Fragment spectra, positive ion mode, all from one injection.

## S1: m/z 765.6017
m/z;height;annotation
765.598;100;precursor
471.336;5;
470.333;13;
469.330;62;C30H45O4+
455.300;5;
What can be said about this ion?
Ion formula probably C47H82NaO6+. This ion alone may not settle the call. Elutes at 8.0 min.

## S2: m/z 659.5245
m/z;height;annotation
659.524;100;precursor
657.547;8;
517.429;1;
504.407;1;
503.408;4;
490.397;1;
489.394;4;C31H53O4+
476.377;1;
475.378;3;C30H51O4+
461.362;3;C29H49O4+
364.257;1;
363.250;11;C20H36NaO4+
333.241;2;
325.236;2;
321.236;2;
319.271;1;
251.159;2;
223.131;1;C11H20NaO3+
Identity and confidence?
Ion formula probably C39H72NaO6+. This scan alone may not settle the call. Elutes at 8.2 min.

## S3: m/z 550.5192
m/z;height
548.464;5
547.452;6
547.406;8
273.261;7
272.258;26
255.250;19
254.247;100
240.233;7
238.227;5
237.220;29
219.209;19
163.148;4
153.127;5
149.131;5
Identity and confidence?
Tentative formulas, best first: C35H68NO3+ (score 0.73, explains 47%). The first would be C35H67NO3 as [M+H]+. If C35H68NO3+: fragments: 272.258 C16H34NO2+, 254.247 C16H32NO+, 237.220 C16H29O+, 219.209 C16H27+, 163.148 C12H19+, 153.127 C10H17O+. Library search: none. Elutes at 8.2 min.

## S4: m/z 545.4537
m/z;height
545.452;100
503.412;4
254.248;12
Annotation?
Ion formula probably C33H62NaO4+. This ion alone may not settle the call. Elutes at 8.2 min.

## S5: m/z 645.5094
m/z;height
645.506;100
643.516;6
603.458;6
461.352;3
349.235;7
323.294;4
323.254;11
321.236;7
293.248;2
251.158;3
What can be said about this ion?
Ion formula probably C40H69O6+. This scan alone may not settle the call. Elutes at 8.3 min.

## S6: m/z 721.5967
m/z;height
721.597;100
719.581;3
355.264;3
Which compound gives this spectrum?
Ion formula probably C42H82NaO7+. This ion alone may not settle the call. Elutes at 8.7 min.

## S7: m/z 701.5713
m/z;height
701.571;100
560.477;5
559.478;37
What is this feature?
Ion formula probably C44H77O6+. This scan alone may not settle the call. Elutes at 8.7 min.

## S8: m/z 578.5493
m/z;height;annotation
576.419;25;
575.412;19;
300.290;32;C18H38NO2+
283.279;22;
282.280;100;C18H36NO+
268.265;9;
247.243;9;
226.215;5;C14H28NO+
163.150;6;
Best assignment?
Ion formula probably C37H72NO3+. This scan alone may not settle the call. Elutes at 8.8 min.

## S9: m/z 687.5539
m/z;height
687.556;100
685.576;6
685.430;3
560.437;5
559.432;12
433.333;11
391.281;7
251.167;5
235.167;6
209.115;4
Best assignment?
Ion formula probably C41H76NaO6+. Elutes at 8.9 min.

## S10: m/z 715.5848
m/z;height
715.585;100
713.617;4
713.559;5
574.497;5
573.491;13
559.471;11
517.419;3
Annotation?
Ion formula probably C43H80NaO6+. This scan alone may not settle the call. Elutes at 8.9 min.

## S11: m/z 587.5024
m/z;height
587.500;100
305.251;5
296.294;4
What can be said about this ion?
Ion formula C36H68NaO4+; adduct and structure open. This scan alone may not settle the call. Elutes at 9.5 min.

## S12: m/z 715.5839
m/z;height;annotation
715.585;100;precursor
713.586;4;
531.435;3;C32H60NaO4+
517.425;6;C33H57O4+
503.401;4;
419.313;7;C24H44NaO4+
What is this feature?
Ion formula probably C43H80NaO6+. Elutes at 9.6 min.

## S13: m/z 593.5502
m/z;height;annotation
590.429;13;
534.503;12;
533.490;28;C35H65O3+
516.480;23;
515.482;40;C35H63O2+
314.310;19;
297.298;27;
296.292;100;
282.279;10;
280.272;21;
279.267;81;C19H35O+
261.258;21;C19H33+
237.220;22;C16H29O+
219.209;25;C16H27+
205.195;13;C15H25+
167.143;9;C11H19O+
163.148;15;C12H19+
149.133;25;
Identity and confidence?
Ion formula C38H73O4+; adduct and structure open. Class: Fatty Acyls. Elutes at 9.7 min.

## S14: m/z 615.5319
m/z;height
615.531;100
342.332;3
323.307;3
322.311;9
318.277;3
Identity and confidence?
Ion formula C38H72NaO4+; adduct and structure open. This ion alone may not settle the call. Elutes at 9.7 min.

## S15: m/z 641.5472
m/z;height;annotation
641.547;100;precursor
600.498;2;
599.506;3;
350.334;3;
346.279;4;
345.279;19;C23H37O2+
What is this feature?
[M+Na]+ of C40H74O4; a weak lead is Ricinoleic acid-C22:1, CCCCCCCCC=CCCCCCCCCCCCC(=O)OC(CC=CCCCCCCCC(=O)O)CCCCCC or something close to it. Class: Fatty Acyls. This ion alone may not settle the call. Elutes at 9.9 min.

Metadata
Instrument: maXis
Material: synthetic acyl ester mixture with fatty acid C19:1
Method: LC-MS/MS, maXis Q-ToF, positive mode
Run type: standard
Project: Synthetic mixtures of acyl esters
Accession: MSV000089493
